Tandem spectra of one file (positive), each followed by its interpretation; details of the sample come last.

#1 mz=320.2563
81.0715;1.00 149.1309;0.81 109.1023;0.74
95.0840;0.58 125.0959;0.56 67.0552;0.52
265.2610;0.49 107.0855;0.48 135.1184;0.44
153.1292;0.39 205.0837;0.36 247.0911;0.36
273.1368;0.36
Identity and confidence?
Best ion formula, uncertain: C20H34NO2+. Estimated probability 0.90. tR 7.6 min.

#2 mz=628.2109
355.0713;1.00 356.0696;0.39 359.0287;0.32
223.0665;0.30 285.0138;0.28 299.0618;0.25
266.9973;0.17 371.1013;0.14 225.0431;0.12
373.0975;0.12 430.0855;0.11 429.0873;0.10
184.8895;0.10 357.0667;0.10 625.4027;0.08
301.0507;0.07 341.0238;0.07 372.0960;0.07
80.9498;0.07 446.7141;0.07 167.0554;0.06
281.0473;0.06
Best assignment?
Likely siloxane background ion. A better scan would help confirm this. Estimated probability 0.88. tR 9.5 min.

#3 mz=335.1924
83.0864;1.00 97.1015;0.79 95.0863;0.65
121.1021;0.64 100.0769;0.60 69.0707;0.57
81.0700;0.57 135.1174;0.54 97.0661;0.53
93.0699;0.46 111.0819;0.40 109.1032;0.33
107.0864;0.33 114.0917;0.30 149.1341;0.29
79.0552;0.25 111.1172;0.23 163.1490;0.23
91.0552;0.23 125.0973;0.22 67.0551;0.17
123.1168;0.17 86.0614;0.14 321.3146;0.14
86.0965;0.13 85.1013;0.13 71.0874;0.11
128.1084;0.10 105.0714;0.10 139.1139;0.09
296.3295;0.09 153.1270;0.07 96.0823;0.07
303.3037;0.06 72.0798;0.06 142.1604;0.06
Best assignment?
Best ion formula, uncertain: C13H27N4O6+. This spectrum alone may not be enough to confirm it. Estimated probability 0.64. tR 10.0 min.

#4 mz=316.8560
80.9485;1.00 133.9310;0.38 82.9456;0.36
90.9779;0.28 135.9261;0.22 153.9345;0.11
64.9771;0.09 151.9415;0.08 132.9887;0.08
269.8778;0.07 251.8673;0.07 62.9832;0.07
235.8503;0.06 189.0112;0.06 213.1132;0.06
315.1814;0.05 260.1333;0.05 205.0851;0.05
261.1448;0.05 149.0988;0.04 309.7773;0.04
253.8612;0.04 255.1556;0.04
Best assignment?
Likely inorganic or metal-containing ion. Estimated probability 0.80. tR 12.3 min.

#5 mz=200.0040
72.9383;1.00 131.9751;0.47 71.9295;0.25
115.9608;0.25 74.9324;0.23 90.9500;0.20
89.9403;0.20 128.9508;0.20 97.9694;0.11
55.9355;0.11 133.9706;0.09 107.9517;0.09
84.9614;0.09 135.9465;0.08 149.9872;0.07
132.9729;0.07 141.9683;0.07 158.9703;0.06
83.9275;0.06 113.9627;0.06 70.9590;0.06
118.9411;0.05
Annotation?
Likely inorganic or metal-containing ion. Estimated probability 0.80. tR 13.6 min.

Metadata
Sample origin: Homo sapiens
Instrument: maXis
Preparation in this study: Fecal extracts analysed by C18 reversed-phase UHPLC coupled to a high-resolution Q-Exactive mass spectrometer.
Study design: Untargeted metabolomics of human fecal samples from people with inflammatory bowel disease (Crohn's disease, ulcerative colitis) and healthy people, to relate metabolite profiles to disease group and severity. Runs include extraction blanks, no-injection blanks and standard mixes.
Material: feces
Clinical group: Crohn's disease
Title: IBD Severity Part 2 Human Samples
Repository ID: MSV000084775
